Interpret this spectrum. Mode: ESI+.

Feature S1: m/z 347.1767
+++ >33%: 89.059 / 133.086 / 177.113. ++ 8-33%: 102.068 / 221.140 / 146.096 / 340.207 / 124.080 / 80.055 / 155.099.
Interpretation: Fragments with one fitting formula: 146.096 C10H12N+, 89.059 C4H9O2+. RT = 185 s

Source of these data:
Sample origin: Homo sapiens
Mass spectrometer: maXis impact HD
Material: stool (fecal swab)
Extract: 90% ethanol-water
Method: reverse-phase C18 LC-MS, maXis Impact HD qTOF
Dataset: American Gut Phase 1 - Metabolomics
